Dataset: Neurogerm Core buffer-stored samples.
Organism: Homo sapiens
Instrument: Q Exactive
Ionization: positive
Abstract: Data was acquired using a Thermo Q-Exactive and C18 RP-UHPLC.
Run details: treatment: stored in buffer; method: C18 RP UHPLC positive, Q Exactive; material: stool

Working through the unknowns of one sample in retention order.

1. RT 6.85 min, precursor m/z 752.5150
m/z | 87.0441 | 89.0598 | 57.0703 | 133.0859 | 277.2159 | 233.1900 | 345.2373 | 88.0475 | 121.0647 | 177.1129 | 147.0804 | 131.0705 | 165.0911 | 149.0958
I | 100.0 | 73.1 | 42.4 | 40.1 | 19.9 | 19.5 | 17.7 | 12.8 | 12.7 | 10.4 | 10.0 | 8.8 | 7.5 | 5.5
ann | C4H7O2+ | C4H9O2+ (piece *CCOCCO) | C4H9+ (piece *C(C)(C)C) | C6H13O3+ (piece *CCOCCOCCO) | C18H29O2+ (piece *CCOCCOc1ccc(C(C)(C)CC(C)(C)C)cc1) | C16H25O+ (piece *CCOc1ccc(C(C)(C)CC(C)(C)C)cc1) | - | - | C8H9O+ | C8H17O4+ (piece *CCOCCOCCOCCO) | C10H11O+ | C6H11O3+ | C10H13O2+ | C10H13O+
Which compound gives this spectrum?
Likely CC(C)(C)CC(C)(C)c1ccc(OCCOCCOCCOCCOCCOCCOCCOCCOCCOCCOCCOCCO)cc1 (C38H70O13, [M+NH4]+).
Chance of each structure for C38H70O13 [M+NH4]+: CC(C)(C)CC(C)(C)c1ccc(OCCOCCOCCOCCOCCOCCOCCOCCOCCOCCOCCOCCO)cc1 0.74; CCCCCCCCc1ccc(OCCOCCOCCOCCOCCOCCOCCOCCOCCOCCOCCOCCO)cc1 0.04; not listed 0.22

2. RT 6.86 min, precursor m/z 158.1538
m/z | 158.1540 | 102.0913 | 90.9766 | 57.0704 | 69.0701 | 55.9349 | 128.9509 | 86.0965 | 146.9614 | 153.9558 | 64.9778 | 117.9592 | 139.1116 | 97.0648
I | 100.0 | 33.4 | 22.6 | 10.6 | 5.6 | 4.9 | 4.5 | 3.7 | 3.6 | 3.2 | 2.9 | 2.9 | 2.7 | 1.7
ann | precursor | C5H12NO+ loss of C4H8 | - | C4H9+ loss of C5H11NO | C5H9+ loss of C4H11NO | - | - | C5H12N+ loss of C4H8O | - | - | - | - | - | -
Identity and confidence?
Likely formula C9H19NO ([M+H]+, ion C9H20NO+).

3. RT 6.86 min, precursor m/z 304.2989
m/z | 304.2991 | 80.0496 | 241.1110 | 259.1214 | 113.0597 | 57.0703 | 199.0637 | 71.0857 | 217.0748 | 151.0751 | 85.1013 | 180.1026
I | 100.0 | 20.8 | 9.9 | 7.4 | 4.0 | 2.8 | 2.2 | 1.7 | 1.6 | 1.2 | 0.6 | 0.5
ann | precursor | C5H6N+ | - | - | - | C4H9+ | - | C5H11+ | - | - | - | -
Identity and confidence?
Likely Cetylpyridinium, CCCCCCCCCCCCCCCC[n+]1ccccc1 or a close isomer (C21H38N, [M]+).
Chance of each structure for C21H38N [M]+: Cetylpyridinium, CCCCCCCCCCCCCCCC[n+]1ccccc1 0.72; not listed 0.28

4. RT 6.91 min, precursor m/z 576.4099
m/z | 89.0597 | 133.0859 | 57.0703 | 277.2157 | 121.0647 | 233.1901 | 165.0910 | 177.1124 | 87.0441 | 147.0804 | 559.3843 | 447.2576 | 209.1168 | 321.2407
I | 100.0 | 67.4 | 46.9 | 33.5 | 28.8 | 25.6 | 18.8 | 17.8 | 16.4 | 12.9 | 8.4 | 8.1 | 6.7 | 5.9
ann | C4H9O2+ | C6H13O3+ | C4H9+ | C18H29O2+ | C8H9O+ | C16H25O+ | C10H13O2+ | C8H17O4+ | C4H7O2+ | C10H11O+ | C30H55O9+ loss of NH3 | C22H39O9+ loss of C8H19N | C12H17O3+ | -
What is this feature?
[M+NH4]+ of C30H54O9; best candidate, uncertain: Anapoe-X-114, CC(C)(C)CC(C)(C)c1ccc(OCCOCCOCCOCCOCCOCCOCCOCCO)cc1.
Chance of each structure for C30H54O9 [M+NH4]+: Anapoe-X-114, CC(C)(C)CC(C)(C)c1ccc(OCCOCCOCCOCCOCCOCCOCCOCCO)cc1 0.54; CCCCCCCCc1ccc(OCCOCCOCCOCCOCCOCCOCCOCCO)cc1 0.11; not listed 0.35

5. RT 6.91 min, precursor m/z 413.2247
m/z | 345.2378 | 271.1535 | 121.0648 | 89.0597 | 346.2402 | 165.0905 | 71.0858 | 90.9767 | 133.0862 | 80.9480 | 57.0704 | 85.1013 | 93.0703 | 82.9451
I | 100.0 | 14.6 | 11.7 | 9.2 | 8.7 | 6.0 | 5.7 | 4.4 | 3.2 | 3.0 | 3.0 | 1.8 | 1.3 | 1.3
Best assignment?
By mass alone: 121.0648 C8H9O+, 89.0597 C4H9O2+, 71.0858 C5H11+. No formula scored well. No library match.

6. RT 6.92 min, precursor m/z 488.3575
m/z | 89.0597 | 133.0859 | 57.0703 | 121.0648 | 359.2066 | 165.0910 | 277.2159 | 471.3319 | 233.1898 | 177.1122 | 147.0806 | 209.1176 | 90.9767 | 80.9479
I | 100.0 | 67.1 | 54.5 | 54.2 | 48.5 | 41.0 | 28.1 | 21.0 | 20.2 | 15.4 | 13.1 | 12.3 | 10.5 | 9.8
ann | - | - | C4H9+ (piece *C(C)(C)C) | C8H9O+ | C18H31O7+ (piece *c1ccc(OCCOCCOCCOCCOCCOCCO)cc1) | C10H13O2+ | - | C26H47O7+ loss of NH3 | C16H25O+ (piece *CCOc1ccc(C(C)(C)CC(C)(C)C)cc1) | - | C10H11O+ | C12H17O3+ | - | -
Which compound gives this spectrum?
Likely CC(C)(C)CC(C)(C)c1ccc(OCCOCCOCCOCCOCCOCCO)cc1 (C26H46O7, [M+NH4]+).
Chance of each structure for C26H46O7 [M+NH4]+: CC(C)(C)CC(C)(C)c1ccc(OCCOCCOCCOCCOCCOCCO)cc1 0.78; not listed 0.22

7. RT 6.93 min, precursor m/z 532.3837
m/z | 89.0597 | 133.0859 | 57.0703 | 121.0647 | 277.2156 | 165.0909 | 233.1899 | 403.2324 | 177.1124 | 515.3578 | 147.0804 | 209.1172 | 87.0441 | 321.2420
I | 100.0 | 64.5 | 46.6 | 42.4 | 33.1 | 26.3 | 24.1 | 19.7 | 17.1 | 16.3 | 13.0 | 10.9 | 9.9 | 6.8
ann | - | - | C4H9+ (piece *C(C)(C)C) | C8H9O+ | C18H29O2+ (piece *CCOCCOc1ccc(C(C)(C)CC(C)(C)C)cc1) | C10H13O2+ | C16H25O+ (piece *CCOc1ccc(C(C)(C)CC(C)(C)C)cc1) | C20H35O8+ (piece *c1ccc(OCCOCCOCCOCCOCCOCCOCCO)cc1) | - | C28H51O8+ loss of NH3 | C10H11O+ | C12H17O3+ | C4H7O2+ | -
Which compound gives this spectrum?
Likely CC(C)(C)CC(C)(C)c1ccc(OCCOCCOCCOCCOCCOCCOCCO)cc1 (C28H50O8, [M+NH4]+).
Chance of each structure for C28H50O8 [M+NH4]+: CC(C)(C)CC(C)(C)c1ccc(OCCOCCOCCOCCOCCOCCOCCO)cc1 0.77; not listed 0.23

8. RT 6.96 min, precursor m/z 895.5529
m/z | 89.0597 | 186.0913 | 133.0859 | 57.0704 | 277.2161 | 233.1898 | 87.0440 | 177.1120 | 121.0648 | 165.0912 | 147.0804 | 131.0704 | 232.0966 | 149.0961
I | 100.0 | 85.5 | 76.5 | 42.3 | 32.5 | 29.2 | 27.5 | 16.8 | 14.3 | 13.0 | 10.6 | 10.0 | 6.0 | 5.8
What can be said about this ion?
By mass alone: 149.0961 C10H13O+, 133.0859 C6H13O3+, 131.0704 C6H11O3+, 121.0648 C8H9O+, 89.0597 C4H9O2+, 87.0440 C4H7O2+, 57.0704 C4H9+. Commonly read as 133.0859 (polyethylene glycol unit), 89.0597 (polyethylene glycol unit), though other structures fit. No formula scored well. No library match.

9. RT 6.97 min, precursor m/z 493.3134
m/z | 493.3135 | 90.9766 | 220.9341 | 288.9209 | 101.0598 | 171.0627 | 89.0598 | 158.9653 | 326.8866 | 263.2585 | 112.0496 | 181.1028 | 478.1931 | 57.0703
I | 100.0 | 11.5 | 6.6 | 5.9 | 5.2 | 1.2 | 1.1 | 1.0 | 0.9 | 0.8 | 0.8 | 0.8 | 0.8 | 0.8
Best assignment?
The ion is C26H46NaO7+. This ion alone may not settle the call.

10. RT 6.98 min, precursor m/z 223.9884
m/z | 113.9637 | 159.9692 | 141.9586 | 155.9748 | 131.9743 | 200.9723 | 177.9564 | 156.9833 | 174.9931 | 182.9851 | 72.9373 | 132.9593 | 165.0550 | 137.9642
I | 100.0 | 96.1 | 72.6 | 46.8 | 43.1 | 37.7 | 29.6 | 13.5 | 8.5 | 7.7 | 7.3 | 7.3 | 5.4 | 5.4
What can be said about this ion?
Likely inorganic or metal-containing ion.

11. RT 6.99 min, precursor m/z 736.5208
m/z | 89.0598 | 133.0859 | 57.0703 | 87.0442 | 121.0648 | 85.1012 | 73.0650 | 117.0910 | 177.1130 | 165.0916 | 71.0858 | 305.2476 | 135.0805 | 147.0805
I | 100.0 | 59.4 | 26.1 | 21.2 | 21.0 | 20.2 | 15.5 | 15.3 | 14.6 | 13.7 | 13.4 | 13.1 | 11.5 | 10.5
ann | C4H9O2+ | C6H13O3+ | C4H9+ | C4H7O2+ | C8H9O+ | C6H13+ | C4H9O+ | C6H13O2+ | C8H17O4+ | C10H13O2+ | C5H11+ | C20H33O2+ | C9H11O+ | C10H11O+
Annotation?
Best ion formula, uncertain: C38H74NO12+.
Chance of each structure for C38H70O12 [M+NH4]+: CCOCCOCCOCCOCCOCCOCCOCCOCCOCCOCCOCCOc1ccc(C(C)(C)CC(C)(C)C)cc1 (in silico) 0.17; not listed 0.83

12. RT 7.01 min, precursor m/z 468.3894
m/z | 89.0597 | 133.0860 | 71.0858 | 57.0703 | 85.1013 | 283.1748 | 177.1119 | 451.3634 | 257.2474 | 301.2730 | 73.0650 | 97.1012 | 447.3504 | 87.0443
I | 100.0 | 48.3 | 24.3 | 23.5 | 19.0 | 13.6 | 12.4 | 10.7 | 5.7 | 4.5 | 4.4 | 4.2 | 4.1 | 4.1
ann | - | - | C5H11+ | C4H9+ | C6H13+ | C12H27O7+ loss of C12H27N | - | C24H51O7+ loss of NH3 | C16H33O2+ | - | C4H9O+ | C7H13+ | - | C4H7O2+
Annotation?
Tentatively Hexaethylene glycol monododecyl ether, CCCCCCCCCCCCOCCOCCOCCOCCOCCOCCO or a related isomer (C24H50O7, [M+NH4]+).
Chance of each structure for C24H50O7 [M+NH4]+: Hexaethylene glycol monododecyl ether, CCCCCCCCCCCCOCCOCCOCCOCCOCCOCCO 0.57; not listed 0.43

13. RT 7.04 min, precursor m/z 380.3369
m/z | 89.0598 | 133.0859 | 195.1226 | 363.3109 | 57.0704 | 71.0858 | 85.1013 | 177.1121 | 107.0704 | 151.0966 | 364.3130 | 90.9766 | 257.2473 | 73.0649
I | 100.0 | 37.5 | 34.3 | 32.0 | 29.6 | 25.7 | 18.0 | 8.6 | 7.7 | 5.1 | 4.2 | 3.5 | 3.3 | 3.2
ann | - | - | C8H19O5+ loss of C12H27N | C20H43O5+ loss of NH3 | C4H9+ | C5H11+ | C6H13+ | - | C4H11O3+ | C6H15O4+ | - | - | - | -
What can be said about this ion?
Likely 3,6,9,12-Tetraoxatetracosan-1-ol, CCCCCCCCCCCCOCCOCCOCCOCCO or a close isomer (C20H42O5, [M+NH4]+). Class: Organooxygen compounds.
Chance of each structure for C20H42O5 [M+NH4]+: 3,6,9,12-Tetraoxatetracosan-1-ol, CCCCCCCCCCCCOCCOCCOCCOCCO 0.80; 2-[2-[2-[2-(5-methylundecoxy)ethoxy]ethoxy]ethoxy]ethanol, CCCCCCC(C)CCCCOCCOCCOCCOCCO 0.05; not listed 0.15

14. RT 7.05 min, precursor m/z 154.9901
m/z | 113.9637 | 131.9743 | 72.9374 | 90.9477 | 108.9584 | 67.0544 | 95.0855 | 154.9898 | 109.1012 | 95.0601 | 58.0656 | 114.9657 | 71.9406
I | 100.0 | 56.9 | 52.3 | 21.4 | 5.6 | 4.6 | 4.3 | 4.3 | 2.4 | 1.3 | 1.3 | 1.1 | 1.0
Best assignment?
Likely inorganic or metal-containing ion.

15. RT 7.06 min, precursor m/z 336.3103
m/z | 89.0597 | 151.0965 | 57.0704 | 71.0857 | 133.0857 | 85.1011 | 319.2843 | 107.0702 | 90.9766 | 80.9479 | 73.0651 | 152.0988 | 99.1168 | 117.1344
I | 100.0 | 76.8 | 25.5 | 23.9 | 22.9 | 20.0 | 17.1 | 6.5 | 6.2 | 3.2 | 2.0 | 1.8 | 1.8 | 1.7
ann | - | C6H15O4+ loss of C12H27N | C4H9+ | C5H11+ | - | C6H13+ | C18H39O4+ loss of NH3 | C4H11O3+ | - | - | - | - | - | -
What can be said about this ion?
Likely Triethylene Glycol Monododecyl Ether, CCCCCCCCCCCCOCCOCCOCCO or a close isomer (C18H38O4, [M+NH4]+). Class: Organooxygen compounds.
Chance of each structure for C18H38O4 [M+NH4]+: Triethylene Glycol Monododecyl Ether, CCCCCCCCCCCCOCCOCCOCCO 0.79; 2-[2-[2-(10-methylundecoxy)ethoxy]ethoxy]ethanol, CC(C)CCCCCCCCCOCCOCCOCCO 0.03; not listed 0.18

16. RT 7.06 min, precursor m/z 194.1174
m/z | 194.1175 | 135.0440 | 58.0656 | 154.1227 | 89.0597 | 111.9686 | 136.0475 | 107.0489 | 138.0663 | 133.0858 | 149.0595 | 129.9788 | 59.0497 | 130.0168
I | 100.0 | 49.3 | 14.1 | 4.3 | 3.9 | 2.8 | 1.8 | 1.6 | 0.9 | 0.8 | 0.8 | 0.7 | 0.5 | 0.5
ann | precursor | C8H7O2+ loss of C3H9N | C3H8N+ loss of C8H8O2 | - | - | - | - | - | - | - | - | - | - | -
Identity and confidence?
[M]+ of C11H16NO2; best candidate, uncertain: (4-carboxyphenyl)methyl-trimethylazanium, C[N+](C)(C)Cc1ccc(C(=O)O)cc1.
Chance of each structure for C11H16NO2 [M]+: (4-carboxyphenyl)methyl-trimethylazanium, C[N+](C)(C)Cc1ccc(C(=O)O)cc1 0.57; (3-carboxyphenyl)methyl-trimethylazanium, C[N+](C)(C)Cc1cccc(C(=O)O)c1 0.06; not listed 0.37

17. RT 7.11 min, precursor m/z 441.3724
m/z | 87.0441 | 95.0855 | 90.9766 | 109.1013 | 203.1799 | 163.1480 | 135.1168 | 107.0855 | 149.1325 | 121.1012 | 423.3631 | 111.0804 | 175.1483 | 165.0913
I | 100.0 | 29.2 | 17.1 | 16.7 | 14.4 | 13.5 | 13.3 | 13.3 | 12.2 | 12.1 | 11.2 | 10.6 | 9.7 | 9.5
ann | C4H7O2+ | C7H11+ | - | C8H13+ | C15H23+ | C12H19+ | C10H15+ | C8H11+ | C11H17+ | C9H13+ | C30H47O+ loss of H2O | C7H11O+ | C13H19+ | C10H13O2+
What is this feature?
[M+H]+ of C30H48O2; best candidate, uncertain: Soyaspongenol C, CC1(C)C=CC2(C)CCC3(C)C(=CCC4C5(C)CCC(O)C(C)(CO)C5CCC43C)C2C1.
Chance of each structure: Soyaspongenol C, CC1(C)C=CC2(C)CCC3(C)C(=CCC4C5(C)CCC(O)C(C)(CO)C5CCC43C)C2C1 as [M+H]+ 0.52; Canophyllal, CC1C(=O)CCC2C1(C)CCC1C2(C)CCC2(C)C3CC(C)(C)CCC3(C=O)CCC12C as [M+H]+ 0.08; allobetulone, CC1(C)CCC23CCC4(C)C(CCC5C6(C)CCC(=O)C(C)(C)C6CCC54C)C2C1OC3 as [M+H]+ 0.07; Karounidiol, CC1(CO)CCC2(C)CCC3(C)C4=CCC5C(C)(CCC(O)C5(C)C)C4=CCC3(C)C2C1 as [M+H]+ 0.05; soyasapogenol B, CC1(C)CC(O)C2(C)CCC3(C)C(=CCC4C5(C)CCC(O)C(C)(CO)C5CCC43C)C2C1 as [M+H-H2O]+ 0.03; not listed 0.25

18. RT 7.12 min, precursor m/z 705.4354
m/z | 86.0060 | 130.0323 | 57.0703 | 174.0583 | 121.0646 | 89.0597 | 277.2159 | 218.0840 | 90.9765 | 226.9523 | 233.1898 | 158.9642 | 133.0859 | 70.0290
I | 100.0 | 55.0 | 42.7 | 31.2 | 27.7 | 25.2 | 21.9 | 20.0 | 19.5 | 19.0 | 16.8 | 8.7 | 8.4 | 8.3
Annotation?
By mass alone: 133.0859 C6H13O3+, 121.0646 C8H9O+, 89.0597 C4H9O2+, 70.0290 C3H4NO+, 57.0703 C4H9+. Commonly read as 89.0597 (polyethylene glycol unit), though other structures fit. No formula scored well. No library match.

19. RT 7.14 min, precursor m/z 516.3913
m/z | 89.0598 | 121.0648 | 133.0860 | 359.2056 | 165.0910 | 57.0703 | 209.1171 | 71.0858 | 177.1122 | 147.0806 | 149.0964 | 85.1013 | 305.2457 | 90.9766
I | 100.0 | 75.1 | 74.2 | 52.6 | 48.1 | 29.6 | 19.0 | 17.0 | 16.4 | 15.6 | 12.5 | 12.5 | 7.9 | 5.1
ann | - | C8H9O+ | - | C18H31O7+ loss of C10H23N | C10H13O2+ | C4H9+ | C12H17O3+ | C5H11+ | - | C10H11O+ | C10H13O+ | C6H13+ | - | -
Best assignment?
Tentatively CCCCCCCCCCc1ccc(OCCOCCOCCOCCOCCOCCO)cc1 or a related isomer (C28H50O7, [M+NH4]+).
Chance of each structure for C28H50O7 [M+NH4]+: CCCCCCCCCCc1ccc(OCCOCCOCCOCCOCCOCCO)cc1 0.30; CCCCCCCC(C)(C)c1ccc(OCCOCCOCCOCCOCCOCCO)cc1 (in silico) 0.03; not listed 0.67

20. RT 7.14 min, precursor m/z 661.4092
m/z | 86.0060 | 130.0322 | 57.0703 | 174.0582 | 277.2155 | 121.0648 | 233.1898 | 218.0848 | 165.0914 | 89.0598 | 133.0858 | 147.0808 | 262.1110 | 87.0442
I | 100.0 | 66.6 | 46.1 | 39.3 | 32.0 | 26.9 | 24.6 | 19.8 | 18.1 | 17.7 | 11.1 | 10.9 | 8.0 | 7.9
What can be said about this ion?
By mass alone: 165.0914 C10H13O2+, 133.0858 C6H13O3+, 121.0648 C8H9O+, 89.0598 C4H9O2+, 87.0442 C4H7O2+, 57.0703 C4H9+. Commonly read as 89.0598 (polyethylene glycol unit), though other structures fit. No formula scored well. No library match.

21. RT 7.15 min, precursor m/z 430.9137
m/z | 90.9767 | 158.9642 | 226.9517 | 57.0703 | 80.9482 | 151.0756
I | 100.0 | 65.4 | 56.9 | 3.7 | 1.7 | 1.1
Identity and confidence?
Reads as salt cluster ion (C6H6O12Na7+).

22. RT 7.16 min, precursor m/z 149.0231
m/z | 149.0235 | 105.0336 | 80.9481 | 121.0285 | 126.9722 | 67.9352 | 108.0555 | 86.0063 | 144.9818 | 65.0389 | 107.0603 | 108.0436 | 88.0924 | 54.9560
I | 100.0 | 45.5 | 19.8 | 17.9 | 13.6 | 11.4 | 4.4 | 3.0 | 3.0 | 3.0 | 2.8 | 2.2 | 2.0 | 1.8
ann | precursor | C7H5O+ loss of CO2 | - | C7H5O2+ loss of CO | - | - | - | - | - | C5H5+ loss of C3O3 | - | - | - | -
What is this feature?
Best ion formula, uncertain: C8H5O3+.

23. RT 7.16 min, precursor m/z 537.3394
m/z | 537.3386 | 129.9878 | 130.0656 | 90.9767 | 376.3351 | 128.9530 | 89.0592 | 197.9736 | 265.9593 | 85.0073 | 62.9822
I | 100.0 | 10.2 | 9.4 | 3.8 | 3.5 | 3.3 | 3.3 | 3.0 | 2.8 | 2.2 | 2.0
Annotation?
The ion is C28H50NaO8+. This ion alone may not settle the call.

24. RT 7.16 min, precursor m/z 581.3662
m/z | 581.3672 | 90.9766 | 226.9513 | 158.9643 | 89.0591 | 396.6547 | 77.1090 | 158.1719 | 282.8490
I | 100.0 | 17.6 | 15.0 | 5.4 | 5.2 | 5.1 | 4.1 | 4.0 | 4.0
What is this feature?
The ion is C30H54NaO9+. This ion alone may not settle the call.

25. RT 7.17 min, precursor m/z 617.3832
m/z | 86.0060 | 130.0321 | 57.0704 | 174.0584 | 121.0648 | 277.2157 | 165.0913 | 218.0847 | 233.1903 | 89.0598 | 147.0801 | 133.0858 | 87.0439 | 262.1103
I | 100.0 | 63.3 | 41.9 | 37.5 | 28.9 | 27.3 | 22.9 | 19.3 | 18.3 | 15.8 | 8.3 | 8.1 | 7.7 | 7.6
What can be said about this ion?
By mass alone: 165.0913 C10H13O2+, 133.0858 C6H13O3+, 121.0648 C8H9O+, 89.0598 C4H9O2+, 87.0439 C4H7O2+, 57.0704 C4H9+. Commonly read as 89.0598 (polyethylene glycol unit), though other structures fit. No formula scored well. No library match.

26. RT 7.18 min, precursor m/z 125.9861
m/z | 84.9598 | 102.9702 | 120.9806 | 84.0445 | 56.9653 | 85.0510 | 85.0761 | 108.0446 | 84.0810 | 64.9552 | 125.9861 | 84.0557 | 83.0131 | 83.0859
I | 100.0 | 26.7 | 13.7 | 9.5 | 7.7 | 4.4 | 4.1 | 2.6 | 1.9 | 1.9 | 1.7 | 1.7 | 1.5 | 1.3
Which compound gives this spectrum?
Reads as calcium adduct ion (CaC3H4NO2+).

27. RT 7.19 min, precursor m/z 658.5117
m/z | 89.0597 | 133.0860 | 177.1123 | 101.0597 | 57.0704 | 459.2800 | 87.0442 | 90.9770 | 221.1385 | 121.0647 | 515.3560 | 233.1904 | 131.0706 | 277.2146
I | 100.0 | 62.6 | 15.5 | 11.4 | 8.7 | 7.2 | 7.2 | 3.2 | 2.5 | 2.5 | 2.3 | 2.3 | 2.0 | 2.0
ann | C4H9O2+ | C6H13O3+ | C8H17O4+ | C5H9O2+ | C4H9+ | C20H43O11+ loss of C13H29N | C4H7O2+ | - | - | - | - | - | - | -
What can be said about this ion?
Likely formula C33H68O11 ([M+NH4]+, ion C33H72NO11+).
Chance of each structure for C33H68O11 [M+NH4]+: C13-Alcohol-10-ethoxylate, CCCCCCCCCCCCCOCCOCCOCCOCCOCCOCCOCCOCCOCCOCCO 0.23; CCCCCCCCCCCC(C)OCCOCCOCCOCCOCCOCCOCCOCCOCCOCCO 0.20; CC(C)CCCCCCCCCCOCCOCCOCCOCCOCCOCCOCCOCCOCCOCCO 0.05; not listed 0.52

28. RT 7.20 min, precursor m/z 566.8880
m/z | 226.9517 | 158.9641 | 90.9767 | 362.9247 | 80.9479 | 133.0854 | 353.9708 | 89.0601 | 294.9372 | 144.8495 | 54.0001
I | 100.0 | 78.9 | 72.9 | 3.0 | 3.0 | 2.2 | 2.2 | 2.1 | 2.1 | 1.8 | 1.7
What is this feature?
Likely inorganic or metal-containing ion.

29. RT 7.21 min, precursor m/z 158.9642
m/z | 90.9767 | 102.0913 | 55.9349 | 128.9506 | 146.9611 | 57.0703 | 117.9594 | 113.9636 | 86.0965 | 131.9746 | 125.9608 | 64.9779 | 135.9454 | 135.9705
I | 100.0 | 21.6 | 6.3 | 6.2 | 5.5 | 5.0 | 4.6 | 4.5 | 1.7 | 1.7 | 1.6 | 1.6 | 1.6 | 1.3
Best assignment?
Likely inorganic or metal-containing ion.
